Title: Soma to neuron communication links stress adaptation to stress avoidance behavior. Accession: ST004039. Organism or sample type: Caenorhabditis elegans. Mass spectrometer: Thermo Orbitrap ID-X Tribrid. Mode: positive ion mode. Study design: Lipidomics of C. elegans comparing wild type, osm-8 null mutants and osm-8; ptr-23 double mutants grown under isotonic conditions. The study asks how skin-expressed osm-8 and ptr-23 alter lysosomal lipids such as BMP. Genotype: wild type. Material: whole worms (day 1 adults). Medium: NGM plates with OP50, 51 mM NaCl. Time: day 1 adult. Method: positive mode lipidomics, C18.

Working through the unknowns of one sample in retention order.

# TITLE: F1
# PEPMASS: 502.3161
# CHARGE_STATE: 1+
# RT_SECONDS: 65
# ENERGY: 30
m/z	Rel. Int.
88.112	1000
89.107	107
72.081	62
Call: Fragments with one fitting formula: 89.107 C4H13N2+, 88.112 C5H14N+, 72.081 C4H10N+.

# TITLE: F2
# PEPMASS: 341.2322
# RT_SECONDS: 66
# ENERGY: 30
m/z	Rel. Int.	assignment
99.080	1000	C6H11O+
155.106	672	C9H15O2+ loss of C10H18O3
171.102	642	C9H15O3+ loss of C10H18O2
202.108	560
55.018	532	C3H3O+
217.123	499
189.161	388
121.102	375	C9H13+
Call: Tentative composition C19H33O5+. This ion alone may not settle the call.

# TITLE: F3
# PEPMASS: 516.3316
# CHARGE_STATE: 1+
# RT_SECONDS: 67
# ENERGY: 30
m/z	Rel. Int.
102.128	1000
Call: Fragments with one fitting formula: 102.128 C6H16N+. Ranked ion formulas (unconfirmed): C30H46NO6+, score 0.84.

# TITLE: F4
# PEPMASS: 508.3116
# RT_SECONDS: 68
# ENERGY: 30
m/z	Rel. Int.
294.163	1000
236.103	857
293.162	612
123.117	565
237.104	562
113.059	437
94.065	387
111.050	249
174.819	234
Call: Fragments with one fitting formula: 123.117 C9H15+, 113.059 C6H9O2+, 94.065 C6H8N+.

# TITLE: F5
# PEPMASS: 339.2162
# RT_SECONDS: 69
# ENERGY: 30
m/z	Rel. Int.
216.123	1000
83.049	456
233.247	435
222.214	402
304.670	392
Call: Tentative composition C19H31O5+. This ion alone may not settle the call. Much of the strong signal is not assigned to this ion. The spectrum may be mixed.

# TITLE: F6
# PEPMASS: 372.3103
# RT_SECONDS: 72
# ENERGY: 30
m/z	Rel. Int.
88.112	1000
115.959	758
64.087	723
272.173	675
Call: Tentative composition C21H42NO4+. Much of the strong signal is not assigned to this ion.

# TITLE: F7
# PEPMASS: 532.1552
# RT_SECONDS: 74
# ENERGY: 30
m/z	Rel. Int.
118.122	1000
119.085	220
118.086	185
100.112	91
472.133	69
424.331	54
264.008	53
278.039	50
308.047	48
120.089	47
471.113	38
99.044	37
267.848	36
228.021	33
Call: Fragments with one fitting formula: 119.085 C9H11+, 118.122 C6H16NO+, 118.086 C5H12NO2+, 100.112 C6H14N+.

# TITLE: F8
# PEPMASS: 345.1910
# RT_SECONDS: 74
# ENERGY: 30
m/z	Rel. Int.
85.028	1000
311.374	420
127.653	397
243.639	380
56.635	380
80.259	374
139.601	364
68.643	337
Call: Tentative composition C17H29O7+. This ion alone may not settle the call. Much of the strong signal is not assigned to this ion.

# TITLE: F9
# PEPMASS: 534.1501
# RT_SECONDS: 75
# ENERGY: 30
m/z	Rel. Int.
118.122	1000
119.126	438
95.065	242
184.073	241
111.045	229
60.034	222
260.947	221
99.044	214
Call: Fragments with one fitting formula: 118.122 C6H16NO+, 99.044 C5H7O2+.

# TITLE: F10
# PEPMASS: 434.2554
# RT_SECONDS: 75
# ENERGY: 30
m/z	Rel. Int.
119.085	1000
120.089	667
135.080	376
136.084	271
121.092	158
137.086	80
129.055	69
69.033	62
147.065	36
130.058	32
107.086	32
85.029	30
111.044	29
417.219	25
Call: Fragments with one fitting formula: 135.080 C9H11O+, 129.055 C6H9O3+, 119.085 C9H11+, 69.033 C4H5O+.

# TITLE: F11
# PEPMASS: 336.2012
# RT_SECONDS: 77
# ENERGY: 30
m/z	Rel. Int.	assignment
101.060	1000	C5H9O2+
123.080	709	C8H11O+
115.075	649	C6H11O2+
97.064	639	C6H9O+
88.085	542
169.013	532	C7H5O5+ loss of C8H25NO2
169.087	481
51.942	463
Call: Tentative composition C15H30NO7+.

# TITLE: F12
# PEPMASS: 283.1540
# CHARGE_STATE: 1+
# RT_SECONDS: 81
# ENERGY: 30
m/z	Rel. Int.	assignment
115.075	1000	C6H11O2+ loss of C9H12O3
83.049	951	C5H7O+
97.065	546	C6H9O+ loss of C9H14O4
104.992	443
123.081	370	C8H11O+ loss of C7H12O4
265.216	348
109.101	336	C8H13+ loss of C7H10O5
283.151	292	C15H23O5+ precursor
156.028	251
137.132	229	C10H17+ loss of C5H6O5
155.107	223	C9H15O2+ loss of C6H8O3
184.813	217
195.137	208	C12H19O2+ loss of C3H4O3
137.097	207	C9H13O+ loss of C6H10O4
Call: Tentative composition C15H23O5+. The spectrum may be mixed.
Possible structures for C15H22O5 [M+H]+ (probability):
  C=C(C)C(=O)OCC1CCC(OC2CCC3OC23)C1O 0.11
  not listed 0.89

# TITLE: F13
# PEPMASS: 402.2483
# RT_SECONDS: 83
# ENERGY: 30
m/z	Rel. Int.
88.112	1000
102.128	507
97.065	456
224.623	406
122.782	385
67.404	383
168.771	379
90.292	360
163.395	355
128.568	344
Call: Tentative composition C20H36NO7+. This ion alone may not settle the call. Much of the strong signal is not assigned to this ion. The spectrum may be mixed.

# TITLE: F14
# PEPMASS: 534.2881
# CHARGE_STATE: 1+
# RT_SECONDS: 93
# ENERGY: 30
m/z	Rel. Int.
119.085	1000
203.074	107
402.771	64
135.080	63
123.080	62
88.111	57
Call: Fragments with one fitting formula: 135.080 C9H11O+, 123.080 C8H11O+, 119.085 C9H11+, 88.111 C5H14N+. Ranked ion formulas (unconfirmed): C29H44NO6S+, score 0.38.

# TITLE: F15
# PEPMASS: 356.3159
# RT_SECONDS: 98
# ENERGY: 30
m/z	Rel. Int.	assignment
88.112	1000	C5H14N+
216.126	603
102.128	491	C6H16N+
123.116	467	C9H15+
97.889	456
331.803	427
83.049	418	C5H7O+
100.994	395
Call: Tentative composition C21H42NO3+. The spectrum may be mixed.
Possible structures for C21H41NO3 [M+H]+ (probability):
  16-oxo-16-(pentylamino)hexadecanoic acid, CCCCCNC(=O)CCCCCCCCCCCCCCC(=O)O 0.10
  not listed 0.90
